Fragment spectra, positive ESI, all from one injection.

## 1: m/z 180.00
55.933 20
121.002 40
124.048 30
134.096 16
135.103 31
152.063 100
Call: Reads as inorganic or metal-containing ion. A better scan would help confirm this. It comes off at 1.9 min.

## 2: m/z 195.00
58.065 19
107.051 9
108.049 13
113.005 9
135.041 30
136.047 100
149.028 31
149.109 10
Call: Reads as inorganic or metal-containing ion. A better scan would help confirm this. It comes off at 1.9 min.

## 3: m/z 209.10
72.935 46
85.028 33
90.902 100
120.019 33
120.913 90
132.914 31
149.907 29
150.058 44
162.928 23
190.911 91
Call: Reads as inorganic or metal-containing ion. A better scan would help confirm this. It comes off at 1.9 min.

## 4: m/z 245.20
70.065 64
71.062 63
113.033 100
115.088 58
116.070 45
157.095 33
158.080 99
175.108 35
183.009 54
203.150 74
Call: Reads as inorganic or metal-containing ion. A better scan would help confirm this. It comes off at 1.9 min.

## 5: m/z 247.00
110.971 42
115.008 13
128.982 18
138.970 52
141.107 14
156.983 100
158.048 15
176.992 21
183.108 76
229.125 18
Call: Reads as inorganic or metal-containing ion. A better scan would help confirm this. It comes off at 1.9 min.

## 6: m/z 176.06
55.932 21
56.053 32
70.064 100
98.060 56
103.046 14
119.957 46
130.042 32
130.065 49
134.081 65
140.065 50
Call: Reads as inorganic or metal-containing ion. A better scan would help confirm this. The spectrum may be mixed. It comes off at 1.9 min.

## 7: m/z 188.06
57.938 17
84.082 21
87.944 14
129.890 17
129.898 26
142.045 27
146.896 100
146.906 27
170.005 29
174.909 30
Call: Reads as inorganic or metal-containing ion. A better scan would help confirm this. It comes off at 1.9 min.

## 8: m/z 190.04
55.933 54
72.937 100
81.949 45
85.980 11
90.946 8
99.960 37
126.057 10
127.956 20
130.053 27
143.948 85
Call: Reads as inorganic or metal-containing ion. It comes off at 1.9 min.

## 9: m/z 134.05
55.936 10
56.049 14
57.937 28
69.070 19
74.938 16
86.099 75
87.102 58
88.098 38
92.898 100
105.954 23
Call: Reads as inorganic or metal-containing ion. A better scan would help confirm this. It comes off at 2.0 min.

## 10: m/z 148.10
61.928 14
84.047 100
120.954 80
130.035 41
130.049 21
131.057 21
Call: Reads as inorganic or metal-containing ion. A better scan would help confirm this. It comes off at 2.0 min.

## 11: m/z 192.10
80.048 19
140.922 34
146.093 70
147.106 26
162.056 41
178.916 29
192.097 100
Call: Reads as inorganic or metal-containing ion. A better scan would help confirm this. It comes off at 2.0 min.

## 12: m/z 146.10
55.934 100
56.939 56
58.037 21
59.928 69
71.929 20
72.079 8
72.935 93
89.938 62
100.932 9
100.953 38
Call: Reads as inorganic or metal-containing ion. It comes off at 2.0 min.

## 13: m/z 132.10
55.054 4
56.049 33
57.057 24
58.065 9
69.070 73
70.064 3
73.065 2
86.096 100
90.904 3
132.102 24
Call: Not annotated. It comes off at 2.0 min.

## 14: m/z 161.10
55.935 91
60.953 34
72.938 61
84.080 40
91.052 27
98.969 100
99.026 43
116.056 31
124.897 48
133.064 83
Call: Reads as inorganic or metal-containing ion. A better scan would help confirm this. It comes off at 2.0 min.

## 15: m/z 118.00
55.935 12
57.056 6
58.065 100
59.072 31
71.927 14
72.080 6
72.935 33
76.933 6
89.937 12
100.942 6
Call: Reads as inorganic or metal-containing ion. It comes off at 2.0 min.

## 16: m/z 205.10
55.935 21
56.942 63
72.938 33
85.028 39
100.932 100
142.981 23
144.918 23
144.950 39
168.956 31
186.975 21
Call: Reads as inorganic or metal-containing ion. A better scan would help confirm this. The spectrum may be mixed. It comes off at 2.0 min.

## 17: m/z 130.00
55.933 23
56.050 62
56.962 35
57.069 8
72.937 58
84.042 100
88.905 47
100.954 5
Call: Reads as inorganic or metal-containing ion. A better scan would help confirm this. It comes off at 2.0 min.

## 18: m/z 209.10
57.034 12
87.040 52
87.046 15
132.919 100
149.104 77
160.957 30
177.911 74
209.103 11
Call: Reads as inorganic or metal-containing ion. A better scan would help confirm this. It comes off at 2.0 min.

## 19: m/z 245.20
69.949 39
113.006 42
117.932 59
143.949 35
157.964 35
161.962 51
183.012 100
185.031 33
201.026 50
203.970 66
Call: Reads as inorganic or metal-containing ion. A better scan would help confirm this. It comes off at 2.0 min.

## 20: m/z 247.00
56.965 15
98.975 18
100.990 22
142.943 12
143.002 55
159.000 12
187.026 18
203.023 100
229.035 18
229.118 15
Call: Reads as inorganic or metal-containing ion. A better scan would help confirm this. It comes off at 2.0 min.

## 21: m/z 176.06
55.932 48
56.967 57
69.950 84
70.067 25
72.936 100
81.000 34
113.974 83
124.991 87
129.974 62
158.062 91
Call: Reads as inorganic or metal-containing ion. A better scan would help confirm this. It comes off at 2.0 min.

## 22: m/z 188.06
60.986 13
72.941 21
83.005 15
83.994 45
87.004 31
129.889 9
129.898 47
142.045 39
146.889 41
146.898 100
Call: Reads as inorganic or metal-containing ion. A better scan would help confirm this. It comes off at 2.0 min.

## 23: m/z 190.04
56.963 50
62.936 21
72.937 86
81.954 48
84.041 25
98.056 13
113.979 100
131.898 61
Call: Reads as inorganic or metal-containing ion. A better scan would help confirm this. It comes off at 2.0 min.

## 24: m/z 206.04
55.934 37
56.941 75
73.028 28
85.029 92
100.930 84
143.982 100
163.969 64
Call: Reads as inorganic or metal-containing ion. A better scan would help confirm this. It comes off at 2.0 min.

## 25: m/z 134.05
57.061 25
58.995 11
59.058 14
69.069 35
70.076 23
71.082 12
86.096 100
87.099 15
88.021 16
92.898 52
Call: Reads as inorganic or metal-containing ion. A better scan would help confirm this. It comes off at 2.0 min.

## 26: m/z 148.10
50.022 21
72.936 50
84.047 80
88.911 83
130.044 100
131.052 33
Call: Reads as inorganic or metal-containing ion. A better scan would help confirm this. It comes off at 2.0 min.

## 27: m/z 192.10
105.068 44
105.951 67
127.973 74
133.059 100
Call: Reads as inorganic or metal-containing ion. A better scan would help confirm this. It comes off at 2.0 min.

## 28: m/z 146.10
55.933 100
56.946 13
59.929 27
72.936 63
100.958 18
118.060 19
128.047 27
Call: Reads as inorganic or metal-containing ion. A better scan would help confirm this. It comes off at 2.0 min.

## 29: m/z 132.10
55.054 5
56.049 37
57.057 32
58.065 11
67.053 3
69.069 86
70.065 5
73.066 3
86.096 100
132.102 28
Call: Unknown. It comes off at 2.0 min.

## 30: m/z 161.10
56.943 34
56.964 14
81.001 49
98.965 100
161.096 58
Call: Reads as inorganic or metal-containing ion. A better scan would help confirm this. It comes off at 2.0 min.

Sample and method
Organism: Mus musculus
Acquired on: ABI Sciex 5600 TripleTOF
Study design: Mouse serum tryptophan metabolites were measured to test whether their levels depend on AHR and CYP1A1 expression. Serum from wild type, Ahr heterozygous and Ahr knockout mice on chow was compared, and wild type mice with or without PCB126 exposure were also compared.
Treatment: untreated control
Genotype: wild type
Material: serum
Run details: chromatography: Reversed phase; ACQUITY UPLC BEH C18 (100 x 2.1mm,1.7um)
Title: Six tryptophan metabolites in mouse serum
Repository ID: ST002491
